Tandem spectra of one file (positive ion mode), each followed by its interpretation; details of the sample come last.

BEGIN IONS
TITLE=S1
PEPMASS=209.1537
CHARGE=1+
55.0182 34 C3H3O+
71.0492 38 C4H7O+
93.0699 38 C7H9+
99.0441 48 C5H7O2+
99.0805 28 C6H11O+
106.0414 27 C7H6O+•
109.1012 30 C8H13+
119.0855 26 C9H11+ (loss of C4H10O2)
121.0648 55 C8H9O+ (loss of C5H12O)
123.0804 39 C8H11O+ (loss of C5H10O)
133.1012 40 C10H13+ (loss of C3H8O2)
149.0597 100
151.1117 49 C10H15O+ (loss of C3H6O)
153.0909 45 C9H13O2+ (loss of C4H8)
177.0546 85
181.0860 27
191.0703 27
209.1534 47 C13H21O2+ precursor
END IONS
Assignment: C13H21O2+; most likely C13H20O2 as [M+H]+. No structure assigned. Estimated probability 0.91. Retention time: 3.8 min.

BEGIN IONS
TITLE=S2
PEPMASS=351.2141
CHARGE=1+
85.0647 1 C5H9O+
95.0854 1 C7H11+
99.0441 1 C5H7O2+
107.0855 1 C8H11+
109.0648 1 C7H9O+
123.0805 1 C8H11O+
125.0959 1
149.0964 1 C10H13O+
151.0365 1 C6H8NaO3+
153.0909 1 C9H13O2+
235.0939 6 C11H16NaO4+
251.1248 1 C12H20NaO4+
293.1355 2 C14H22NaO5+ (loss of C4H10)
293.1721 2 C15H26NaO4+ (loss of C3H6O)
315.1935 1
333.1671 1
333.2041 3 C18H30NaO4+ (loss of H2O)
351.2138 100 C18H32NaO5+ precursor
END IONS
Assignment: C18H32NaO5+; most likely C18H32O5 as [M+Na]+. No structure assigned. Estimated probability 0.71. Retention time: 3.9 min.

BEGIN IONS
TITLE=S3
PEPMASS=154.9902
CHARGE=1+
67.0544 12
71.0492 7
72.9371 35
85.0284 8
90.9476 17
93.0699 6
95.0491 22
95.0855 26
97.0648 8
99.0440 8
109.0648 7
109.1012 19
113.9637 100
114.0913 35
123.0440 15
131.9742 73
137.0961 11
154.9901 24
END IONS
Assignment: Reads as iron adduct ion (FeC4H7N2O+). Estimated probability 0.93. Retention time: 3.9 min.

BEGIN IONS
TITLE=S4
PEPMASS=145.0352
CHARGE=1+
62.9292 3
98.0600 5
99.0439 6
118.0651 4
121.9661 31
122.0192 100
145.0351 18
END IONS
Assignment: By mass alone: 99.0439 C5H7O2+. Retention time: 3.9 min.

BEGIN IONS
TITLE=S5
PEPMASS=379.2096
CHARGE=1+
59.0494 4 C3H7O+
99.0441 3 C5H7O2+
107.0855 4 C8H11+
109.0649 4 C7H9O+
125.0597 3 C7H9O2+
125.0960 3
137.0598 4 C8H9O2+
181.0493 6 C9H9O4+
207.0650 5 C11H11O4+
209.1169 10 C12H17O3+
233.1151 3 C12H18NaO3+
248.1029 4
263.1253 18 C13H20NaO4+
305.1350 3 C15H22NaO5+ (loss of C4H10O)
315.0523 4
321.1665 8 C16H26NaO5+ (loss of C3H6O)
361.1996 3 C19H30NaO5+ (loss of H2O)
379.2107 100 C19H32NaO6+ precursor
END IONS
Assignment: Ion formula probably C19H32NaO6+. Another ion of the same compound would help confirm this. Estimated probability 0.63. Retention time: 3.9 min.

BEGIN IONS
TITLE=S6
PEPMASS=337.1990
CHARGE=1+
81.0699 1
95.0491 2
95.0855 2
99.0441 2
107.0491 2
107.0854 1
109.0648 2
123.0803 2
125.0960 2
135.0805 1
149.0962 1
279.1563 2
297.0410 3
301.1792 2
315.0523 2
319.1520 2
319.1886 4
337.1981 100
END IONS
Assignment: Precursor loses H2O to 319.1886. By mass alone: 135.0805 C9H11O+, 123.0803 C8H11O+, 109.0648 C7H9O+, 107.0854 C8H11+, 107.0491 C7H7O+, 99.0441 C5H7O2+, 95.0855 C7H11+, 95.0491 C6H7O+, 81.0699 C6H9+. Retention time: 3.9 min.

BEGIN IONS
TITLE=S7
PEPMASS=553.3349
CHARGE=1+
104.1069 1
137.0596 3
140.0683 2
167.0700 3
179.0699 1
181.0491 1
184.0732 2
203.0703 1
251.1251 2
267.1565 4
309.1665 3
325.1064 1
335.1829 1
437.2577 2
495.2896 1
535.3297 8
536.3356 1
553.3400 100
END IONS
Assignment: By mass alone: 104.1069 C5H14NO+. Retention time: 4.0 min.

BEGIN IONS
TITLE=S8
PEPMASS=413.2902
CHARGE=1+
71.0492 31 C4H7O+
81.0698 27 C6H9+
85.0647 35 C5H9O+
95.0855 32 C7H11+
99.0441 51 C5H7O2+
107.0855 41 C8H11+
109.0648 32 C7H9O+
123.0804 54 C8H11O+
125.0960 100
127.0754 33 C7H11O2+
127.1117 41 C8H15O+
135.0804 26 C9H11O+
149.0960 27 C10H13O+
155.1067 43 C9H15O2+
165.0909 28 C10H13O2+
189.1280 27 C13H17O+
359.2594 29 C23H35O3+ (loss of 3 H2O)
377.2709 32
END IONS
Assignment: Ion formula probably C23H41O6+. Estimated probability 0.64. Retention time: 4.0 min.

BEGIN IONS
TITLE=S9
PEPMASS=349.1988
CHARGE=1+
85.0647 2 C5H9O+
93.0698 1 C7H9+
95.0491 1 C6H7O+
99.0440 2 C5H7O2+
107.0491 1 C7H7O+
107.0854 1 C8H11+
109.0647 1 C7H9O+
121.1010 1
123.0803 1 C8H11O+
135.0805 1 C9H11O+
149.0959 1 C10H13O+
165.0909 1 C10H13O2+
183.1015 1 C10H15O3+
249.1100 1 C12H18NaO4+
251.1250 1 C12H20NaO4+ (loss of C6H10O)
291.1573 1 C15H24NaO4+ (loss of C3H6O)
331.1890 3 C18H28NaO4+ (loss of H2O)
349.1985 100 C18H30NaO5+ precursor
END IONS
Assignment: Ion formula probably C18H30NaO5+. This scan alone may not settle the call. Estimated probability 0.80. Retention time: 4.0 min.

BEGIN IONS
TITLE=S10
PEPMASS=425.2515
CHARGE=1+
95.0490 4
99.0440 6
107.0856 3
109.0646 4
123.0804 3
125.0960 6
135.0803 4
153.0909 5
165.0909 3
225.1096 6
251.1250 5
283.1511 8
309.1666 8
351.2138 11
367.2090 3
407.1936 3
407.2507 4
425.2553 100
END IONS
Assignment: By mass alone: 135.0803 C9H11O+, 123.0804 C8H11O+, 109.0646 C7H9O+, 107.0856 C8H11+, 99.0440 C5H7O2+, 95.0490 C6H7O+. Retention time: 4.0 min.

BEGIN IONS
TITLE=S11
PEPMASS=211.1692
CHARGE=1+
69.0700 11 C5H9+
81.0699 11 C6H9+
95.0855 24 C7H11+
99.0441 11 C5H7O2+
105.0335 49
107.0855 19 C8H11+
109.0648 12 C7H9O+
109.1012 72 C8H13+
119.0855 21
123.0804 12 C8H11O+ (loss of C5H12O)
133.1012 20 C10H13+ (loss of C3H10O2)
135.1168 70 C10H15+ (loss of C3H8O2)
137.0961 16 C9H13O+ (loss of C4H10O)
149.0597 100
151.1481 12 C11H19+ (loss of C2H4O2)
153.0909 12 C9H13O2+ (loss of C4H10)
175.1481 29 C13H19+ (loss of 2 H2O)
193.1587 26 C13H21O+ (loss of H2O)
END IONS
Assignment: C13H23O2+; most likely C13H22O2 as [M+H]+. No structure assigned. Estimated probability 0.98. Retention time: 4.0 min.

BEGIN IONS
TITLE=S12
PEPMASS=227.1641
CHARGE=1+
71.0492 21 C4H7O+
93.0699 16 C7H9+
99.0440 20 C5H7O2+
107.0854 17 C8H11+
109.1012 56 C8H13+
121.1012 18
123.0804 34 C8H11O+
125.0961 25
127.0754 16 C7H11O2+
127.1117 28 C8H15O+
149.0598 18
151.1117 34 C10H15O+ (loss of C3H8O2)
167.0702 100
177.0546 44
191.1067 18
191.1431 21 C13H19O+ (loss of 2 H2O)
209.0808 23
209.1529 46 C13H21O2+ (loss of H2O)
END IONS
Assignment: C13H23O3+; most likely C13H22O3 as [M+H]+. No structure assigned. Estimated probability 0.92. Retention time: 4.0 min.

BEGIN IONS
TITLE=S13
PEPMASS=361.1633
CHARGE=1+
59.0494 20 C3H7O+
81.0335 25 C5H5O+
107.0491 100 C7H7O+
107.0854 12 C8H11+
121.0648 19 C8H9O+
125.0960 16
133.0647 21 C9H9O+
147.0803 20 C10H11O+
157.0648 18 C11H9O+
167.0702 48 C9H11O3+
181.0495 61 C9H9O4+
181.0855 23 C10H13O3+
185.0597 48 C12H9O2+
187.0755 18 C12H11O2+
187.1116 39 C13H15O+
189.0909 18 C12H13O2+
213.0909 19 C14H13O2+
227.1065 26 C15H15O2+
END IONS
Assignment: Ion formula probably C20H25O6+. Estimated probability 0.72. Retention time: 4.0 min.

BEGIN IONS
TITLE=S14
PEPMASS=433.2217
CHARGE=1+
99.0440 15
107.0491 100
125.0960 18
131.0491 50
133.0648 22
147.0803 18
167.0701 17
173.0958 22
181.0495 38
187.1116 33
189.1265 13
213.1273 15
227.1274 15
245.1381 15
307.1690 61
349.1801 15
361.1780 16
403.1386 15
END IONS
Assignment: Tentative formulas, best first: C24H33O7+ (88% of fragment height). Top candidate: [M+H]+ of C24H32O7. If C24H33O7+: main product ions: 349.1801 C23H25O3+, 307.1690 C21H23O2+, 245.1381 C12H21O5+, 227.1274 C12H19O4+, 213.1273 C15H17O+, 189.1265 C13H17O+, 187.1116 C13H15O+, 181.0495 C9H9O4+, 173.0958 C12H13O+, 167.0701 C9H11O3+, 147.0803 C10H11O+, 133.0648 C9H9O+, 131.0491 C9H7O+, 107.0491 C7H7O+, 99.0440 C5H7O2+. Retention time: 4.0 min.

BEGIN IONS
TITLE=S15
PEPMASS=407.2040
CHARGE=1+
59.0494 2 C3H7O+
99.0440 1
123.0416 1
167.0680 2 C7H12NaO3+
207.0997 1
213.1116 1
233.1147 3 C12H18NaO3+
251.1252 39 C12H20NaO4+
252.1286 4
265.1407 2 C13H22NaO4+
291.1566 1
293.1356 6 C14H22NaO5+
309.1666 1
389.1923 9 C20H30NaO6+ (loss of H2O)
390.1958 1
407.2023 100 C20H32NaO7+ precursor
END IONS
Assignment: Ion formula probably C20H32NaO7+. This scan alone may not settle the call. Estimated probability 0.79. Retention time: 4.0 min.

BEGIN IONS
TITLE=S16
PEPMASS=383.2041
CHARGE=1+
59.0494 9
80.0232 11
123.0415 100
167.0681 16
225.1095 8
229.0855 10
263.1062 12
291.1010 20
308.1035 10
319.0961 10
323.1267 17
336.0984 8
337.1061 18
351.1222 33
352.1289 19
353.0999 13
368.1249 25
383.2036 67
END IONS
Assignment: Ion formula probably C18H32NaO7+. Another ion of the same compound would help confirm this. Retention time: 4.1 min.

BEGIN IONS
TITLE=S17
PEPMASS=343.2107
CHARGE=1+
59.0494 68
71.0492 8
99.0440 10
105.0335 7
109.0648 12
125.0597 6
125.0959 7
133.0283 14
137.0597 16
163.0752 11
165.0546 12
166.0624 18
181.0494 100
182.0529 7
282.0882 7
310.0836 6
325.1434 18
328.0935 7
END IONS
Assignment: Reads as metal adduct ion. Estimated probability 0.51. Retention time: 4.1 min.

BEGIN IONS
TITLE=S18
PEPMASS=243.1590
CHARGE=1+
59.0494 21 C3H7O+
71.0491 49 C4H7O+
81.0698 21 C6H9+
85.0648 19 C5H9O+
93.0699 31 C7H9+
95.0854 22 C7H11+
99.0440 100 C5H7O2+
107.0854 30 C8H11+
109.0647 33 C7H9O+
123.0804 20 C8H11O+
133.1010 62 C10H13+
135.0803 20
139.1117 39 C9H15O+
163.1116 20 C11H15O+ (loss of C2H8O3)
173.1323 45
191.1429 51
209.1534 50
227.1275 69 C12H19O4+ (loss of CH4)
END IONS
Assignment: C13H23O4+; most likely C13H22O4 as [M+H]+. No structure assigned. Estimated probability 0.80. Retention time: 4.1 min.

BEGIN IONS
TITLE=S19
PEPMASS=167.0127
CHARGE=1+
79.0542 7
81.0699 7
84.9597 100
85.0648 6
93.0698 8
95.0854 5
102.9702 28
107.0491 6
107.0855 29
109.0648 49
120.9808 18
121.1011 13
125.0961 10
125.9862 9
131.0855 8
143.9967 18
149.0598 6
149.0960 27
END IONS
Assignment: Reads as inorganic or metal-containing ion. This scan alone may not settle the call. Estimated probability 0.78. Retention time: 4.1 min.

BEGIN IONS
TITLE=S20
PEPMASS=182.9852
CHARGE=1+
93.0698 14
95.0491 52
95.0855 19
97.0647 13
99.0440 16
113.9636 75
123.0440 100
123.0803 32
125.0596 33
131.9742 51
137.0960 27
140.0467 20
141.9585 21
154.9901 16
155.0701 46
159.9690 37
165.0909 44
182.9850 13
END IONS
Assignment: Reads as iron adduct ion (FeC5H7N2O2+). This scan alone may not settle the call. Estimated probability 0.86. Retention time: 4.1 min.

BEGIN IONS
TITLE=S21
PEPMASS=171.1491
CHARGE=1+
55.0545 4 C4H7+
72.0444 27 C3H6NO+ (loss of C6H13N)
83.0855 8 C6H11+ (loss of C3H8N2O)
89.0709 53 C3H9N2O+ (loss of C6H10)
93.0698 4 C7H9+ (loss of C2H10N2O)
97.0076 5
99.0440 4
107.0855 8 C8H11+ (loss of CH8N2O)
125.0960 4
130.0079 6
130.0498 4
130.9664 4
135.0805 5
139.0389 4
148.0183 15
148.9769 13
153.0909 5
171.1491 100 C9H19N2O+ precursor
END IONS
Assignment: [M+H]+ of C9H18N2O; a weak lead is 3-Cyclohexyl-1,1-dimethylurea, CN(C)C(=O)NC1CCCCC1 or something close to it. Estimated probability 0.56. Retention time: 4.1 min.
Chance of each structure for C9H18N2O [M+H]+: 47% 3-Cyclohexyl-1,1-dimethylurea, CN(C)C(=O)NC1CCCCC1; 53% not listed

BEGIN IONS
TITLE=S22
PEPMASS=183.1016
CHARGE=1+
72.9371 12
93.0699 13 C7H9+ (loss of C3H6O3)
95.0491 47 C6H7O+ (loss of C4H8O2)
95.0855 17 C7H11+ (loss of C3H4O3)
99.0440 15 C5H7O2+ (loss of C5H8O)
113.9636 69
123.0440 100 C7H7O2+ (loss of C3H8O)
123.0803 26 C8H11O+ (loss of C2H4O2)
125.0597 30 C7H9O2+ (loss of C3H6O)
131.9742 48
137.0960 23 C9H13O+ (loss of CH2O2)
140.0467 20 C7H8O3+•
141.9585 18
154.9901 15
155.0702 43 C8H11O3+ (loss of C2H4)
159.9691 34
165.0909 41 C10H13O2+ (loss of H2O)
183.1016 22 C10H15O3+ precursor
END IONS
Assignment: C10H15O3+; most likely C10H14O3 as [M+H]+. No structure assigned. Estimated probability 0.80. Retention time: 4.1 min.

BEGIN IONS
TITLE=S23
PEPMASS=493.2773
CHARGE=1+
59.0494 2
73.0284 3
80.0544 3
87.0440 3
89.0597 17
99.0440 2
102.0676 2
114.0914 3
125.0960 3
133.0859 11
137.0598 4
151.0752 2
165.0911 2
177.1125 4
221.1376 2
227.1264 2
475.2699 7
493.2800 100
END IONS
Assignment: By mass alone: 133.0859 C6H13O3+, 114.0914 C6H12NO+, 99.0440 C5H7O2+, 89.0597 C4H9O2+, 87.0440 C4H7O2+, 73.0284 C3H5O2+, 59.0494 C3H7O+. Retention time: 4.2 min.

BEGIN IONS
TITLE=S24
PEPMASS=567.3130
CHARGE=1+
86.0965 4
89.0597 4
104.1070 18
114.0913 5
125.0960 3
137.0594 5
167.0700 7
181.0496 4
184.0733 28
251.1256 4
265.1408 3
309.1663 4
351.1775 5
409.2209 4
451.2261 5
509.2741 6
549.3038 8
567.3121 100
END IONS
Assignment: Precursor loses H2O to 549.3038. By mass alone: 114.0913 C6H12NO+, 104.1070 C5H14NO+, 89.0597 C4H9O2+, 86.0965 C5H12N+. Retention time: 4.2 min.

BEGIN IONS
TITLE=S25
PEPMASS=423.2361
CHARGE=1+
85.0646 3 C5H9O+
95.0490 3 C6H7O+
95.0856 4 C7H11+
99.0440 5 C5H7O2+
109.0648 5 C7H9O+
111.0805 3 C7H11O+
123.0417 7 C5H8NaO2+
123.0804 4 C8H11O+
125.0959 5
135.0805 3 C9H11O+
149.0959 3 C10H13O+
165.0911 3 C10H13O2+
167.0695 4 C9H11O3+
267.1207 6 C12H20NaO5+
307.1513 5 C15H24NaO5+
349.1988 3 C18H30NaO5+ (loss of C3H6O2)
405.2286 5
423.2355 100 C21H36NaO7+ precursor
END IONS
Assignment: Ion formula probably C21H36NaO7+. This scan alone may not settle the call. Estimated probability 0.54. Retention time: 4.2 min.

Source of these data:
Source given for the study: built environment
Mass spectrometer: Q Exactive
Study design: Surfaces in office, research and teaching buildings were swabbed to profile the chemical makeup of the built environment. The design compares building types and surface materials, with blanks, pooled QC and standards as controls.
Method: C18 positive ESI Q Exactive Plus
Setting: office building
Extract: 50% ethanol
Material: cloth surface swab
Surface location: couch
Title: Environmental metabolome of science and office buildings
Tags: built environment
